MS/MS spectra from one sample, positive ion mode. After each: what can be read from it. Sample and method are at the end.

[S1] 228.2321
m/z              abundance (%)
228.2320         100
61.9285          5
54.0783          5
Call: Tentative composition C14H30NO+. This scan alone may not settle the call. Observed at 29.4 min.

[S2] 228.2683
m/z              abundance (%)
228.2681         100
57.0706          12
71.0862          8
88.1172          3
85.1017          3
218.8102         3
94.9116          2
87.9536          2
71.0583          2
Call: Ion formula C15H34N+; adduct and structure open. Class: Organonitrogen compounds. This scan alone may not settle the call. Estimated probability 0.98. Observed at 30.7 min.
Peaks: 228.2681: C15H34N+ (precursor); 85.1017: C6H13+; 71.0862: C5H11+; 57.0706: C4H9+

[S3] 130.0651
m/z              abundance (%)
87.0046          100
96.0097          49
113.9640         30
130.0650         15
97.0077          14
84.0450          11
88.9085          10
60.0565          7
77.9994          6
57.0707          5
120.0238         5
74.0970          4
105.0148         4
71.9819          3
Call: Tentative composition C9H8N+. This spectrum alone may not be enough to confirm it. Some main peaks are unassigned, so the spectrum may be mixed. Observed at 31.1 min.

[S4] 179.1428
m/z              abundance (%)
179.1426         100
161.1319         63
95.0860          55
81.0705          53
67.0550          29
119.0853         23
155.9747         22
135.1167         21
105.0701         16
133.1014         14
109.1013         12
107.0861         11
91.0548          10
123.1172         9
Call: Ion formula C12H19O+; adduct and structure open. Estimated probability 1.00. Observed at 33.8 min.
Peaks: 179.1426: C12H19O+ (precursor); 135.1167: C10H15+ (C2H4O lost); 133.1014: C10H13+ (C2H6O lost); 123.1172: C9H15+ (C3H4O lost); 119.0853: C9H11+ (C3H8O lost); 109.1013: C8H13+ (C4H6O lost); 107.0861: C8H11+ (C4H8O lost); 105.0701: C8H9+ (C4H10O lost); 95.0860: C7H11+ (C5H8O lost); 91.0548: C7H7+ (C5H12O lost); 81.0705: C6H9+ (C6H10O lost); 67.0550: C5H7+

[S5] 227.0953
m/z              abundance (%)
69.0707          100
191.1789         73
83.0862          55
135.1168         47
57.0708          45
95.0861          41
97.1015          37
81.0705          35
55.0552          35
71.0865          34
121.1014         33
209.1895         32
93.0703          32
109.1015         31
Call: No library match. Formula: undetermined. Fragments with one fitting formula: 135.1168 C10H15+, 121.1014 C9H13+, 109.1015 C8H13+, 97.1015 C7H13+, 95.0861 C7H11+, 93.0703 C7H9+, 83.0862 C6H11+, 81.0705 C6H9+. Observed at 36.5 min.

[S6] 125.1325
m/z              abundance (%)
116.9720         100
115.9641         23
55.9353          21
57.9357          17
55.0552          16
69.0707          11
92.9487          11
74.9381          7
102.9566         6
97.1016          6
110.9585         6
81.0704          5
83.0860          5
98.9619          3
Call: Ion formula C9H17+; adduct and structure open. Some main peaks are unassigned, so the spectrum may be mixed. Observed at 36.7 min.

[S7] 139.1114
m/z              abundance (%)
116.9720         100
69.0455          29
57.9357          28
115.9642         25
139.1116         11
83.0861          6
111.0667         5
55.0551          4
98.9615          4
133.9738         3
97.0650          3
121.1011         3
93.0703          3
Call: Tentative composition C9H15O+. This spectrum alone may not be enough to confirm it. Some main peaks are unassigned, so the spectrum may be mixed. Observed at 37.8 min.

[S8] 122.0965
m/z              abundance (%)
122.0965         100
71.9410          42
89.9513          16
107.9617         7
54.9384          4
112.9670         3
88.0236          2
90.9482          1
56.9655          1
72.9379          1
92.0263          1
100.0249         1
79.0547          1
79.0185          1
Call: Likely inorganic or metal-containing ion. Estimated probability 0.80. Observed at 39.0 min.

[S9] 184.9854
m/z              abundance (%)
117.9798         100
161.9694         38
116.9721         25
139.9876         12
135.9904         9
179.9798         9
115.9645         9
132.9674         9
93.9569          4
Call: Likely inorganic or metal-containing ion. Estimated probability 0.80. Observed at 40.6 min.

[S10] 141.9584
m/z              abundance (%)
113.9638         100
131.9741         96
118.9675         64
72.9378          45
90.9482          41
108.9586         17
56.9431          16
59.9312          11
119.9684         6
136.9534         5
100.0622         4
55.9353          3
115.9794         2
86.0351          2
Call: Likely inorganic or metal-containing ion. Estimated probability 0.80. Observed at 40.7 min.

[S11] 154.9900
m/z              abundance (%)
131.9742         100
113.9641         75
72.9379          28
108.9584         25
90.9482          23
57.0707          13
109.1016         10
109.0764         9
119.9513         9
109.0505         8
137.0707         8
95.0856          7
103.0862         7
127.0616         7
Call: Likely inorganic or metal-containing ion. Estimated probability 0.80. Observed at 41.3 min.

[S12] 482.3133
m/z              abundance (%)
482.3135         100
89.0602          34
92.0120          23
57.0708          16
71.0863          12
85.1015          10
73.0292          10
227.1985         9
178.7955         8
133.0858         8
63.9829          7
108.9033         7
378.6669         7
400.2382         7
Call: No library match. Formula: undetermined. Fragments with one fitting formula: 89.0602 C4H9O2+, 85.1015 C6H13+. Observed at 41.6 min.

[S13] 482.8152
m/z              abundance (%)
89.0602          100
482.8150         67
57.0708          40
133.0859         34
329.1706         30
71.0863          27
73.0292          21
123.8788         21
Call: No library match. Formula: undetermined. Fragments with one fitting formula: 133.0859 C6H13O3+, 89.0602 C4H9O2+. Observed at 41.7 min.

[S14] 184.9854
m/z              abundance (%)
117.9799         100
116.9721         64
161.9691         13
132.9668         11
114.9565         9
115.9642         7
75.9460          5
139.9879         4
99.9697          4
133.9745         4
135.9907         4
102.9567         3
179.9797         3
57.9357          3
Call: Likely inorganic or metal-containing ion. Estimated probability 0.80. Observed at 41.7 min.

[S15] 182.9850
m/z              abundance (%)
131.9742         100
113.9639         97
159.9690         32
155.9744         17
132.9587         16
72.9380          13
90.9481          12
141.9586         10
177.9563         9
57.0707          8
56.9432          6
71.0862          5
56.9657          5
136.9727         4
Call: Likely inorganic or metal-containing ion. Estimated probability 0.80. Observed at 41.7 min.

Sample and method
Instrument: Q Exactive
Study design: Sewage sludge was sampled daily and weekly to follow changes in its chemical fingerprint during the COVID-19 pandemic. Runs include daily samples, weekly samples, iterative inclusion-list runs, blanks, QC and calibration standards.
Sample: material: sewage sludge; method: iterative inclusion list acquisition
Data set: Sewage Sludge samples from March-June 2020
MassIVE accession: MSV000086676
